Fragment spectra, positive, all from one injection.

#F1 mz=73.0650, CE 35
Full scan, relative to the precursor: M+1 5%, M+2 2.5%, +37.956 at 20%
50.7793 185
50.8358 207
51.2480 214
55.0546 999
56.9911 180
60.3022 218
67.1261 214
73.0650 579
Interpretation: The ion is C4H9O+. This scan alone may not settle the call. It comes off at 2.0 min.

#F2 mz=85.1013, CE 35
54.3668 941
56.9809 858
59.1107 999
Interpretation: Best ion formula, uncertain: C6H13+. This scan alone may not settle the call. Some main peaks are unassigned, so the spectrum may be mixed. The spectrum may be mixed. It comes off at 2.0 min.

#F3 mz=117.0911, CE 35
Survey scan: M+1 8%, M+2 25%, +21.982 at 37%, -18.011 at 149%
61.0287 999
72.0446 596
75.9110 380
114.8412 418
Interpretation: C6H13O2+; most likely C6H12O2 as [M+H]+. No structure assigned. Some main peaks are unassigned, so the spectrum may be mixed. It comes off at 2.0 min.

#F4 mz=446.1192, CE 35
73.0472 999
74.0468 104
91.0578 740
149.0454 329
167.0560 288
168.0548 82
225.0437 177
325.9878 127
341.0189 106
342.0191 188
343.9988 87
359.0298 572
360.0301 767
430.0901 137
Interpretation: Likely siloxane background ion. Confidence 0.95. It comes off at 2.0 min.

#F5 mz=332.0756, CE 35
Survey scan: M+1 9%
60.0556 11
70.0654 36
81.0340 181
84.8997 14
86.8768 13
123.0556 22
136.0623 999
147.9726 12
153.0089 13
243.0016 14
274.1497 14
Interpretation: Likely Deoxyadenosine monophosphate, Nc1ncnc2c1ncn2C1CC(O)C(COP(=O)(O)O)O1 (C10H14N5O6P, [M+H]+). Confidence 0.88. It comes off at 2.0 min.
Chance of each structure for C10H14N5O6P [M+H]+: Deoxyadenosine monophosphate, Nc1ncnc2c1ncn2C1CC(O)C(COP(=O)(O)O)O1 0.88; other 0.12
Peaks: m/z 136.0623 C5H6N5+ protonated adenine; m/z 81.0340 C5H5O+

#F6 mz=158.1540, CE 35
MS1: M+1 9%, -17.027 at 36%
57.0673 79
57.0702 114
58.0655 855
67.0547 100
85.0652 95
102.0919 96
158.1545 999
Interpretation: Likely 2,2,6,6-Tetramethyl-4-piperidinol, CC1(C)CC(O)CC(C)(C)N1 (C9H19NO, [M+H]+). Confidence 0.71. It comes off at 2.0 min.
Chance of each structure for C9H19NO [M+H]+: 2,2,6,6-Tetramethyl-4-piperidinol, CC1(C)CC(O)CC(C)(C)N1 0.71; other 0.29
Peaks: m/z 158.1545 C9H20NO+ (precursor); m/z 102.0919 C5H12NO+ (loss of C4H8); m/z 85.0652 C5H9O+ (loss of C4H11N); m/z 67.0547 C5H7+ (loss of C4H13NO); m/z 58.0655 C3H8N+; m/z 57.0702 C4H9+

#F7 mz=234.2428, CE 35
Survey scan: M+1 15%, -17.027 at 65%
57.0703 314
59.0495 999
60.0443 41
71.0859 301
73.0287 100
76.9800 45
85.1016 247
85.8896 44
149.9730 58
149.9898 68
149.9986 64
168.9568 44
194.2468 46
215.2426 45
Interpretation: C13H32NO2+; most likely C13H28O2 as [M+NH4]+. No structure assigned. Class: Organooxygen compounds. Confidence 0.89. It comes off at 2.0 min.
Peaks: m/z 85.1016 C6H13+; m/z 71.0859 C5H11+; m/z 59.0495 C3H7O+; m/z 57.0703 C4H9+

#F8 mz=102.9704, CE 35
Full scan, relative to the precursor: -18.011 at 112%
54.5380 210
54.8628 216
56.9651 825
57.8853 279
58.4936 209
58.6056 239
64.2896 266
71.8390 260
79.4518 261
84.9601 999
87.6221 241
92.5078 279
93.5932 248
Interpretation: Likely inorganic or metal-containing ion. Confidence 0.80. It comes off at 2.0 min.

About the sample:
Species: Vibrio cholerae
Instrument: Thermo Fusion Orbitrap
Material: bacterial cells
Strain: N16961 background
Method: rp pos
Sample: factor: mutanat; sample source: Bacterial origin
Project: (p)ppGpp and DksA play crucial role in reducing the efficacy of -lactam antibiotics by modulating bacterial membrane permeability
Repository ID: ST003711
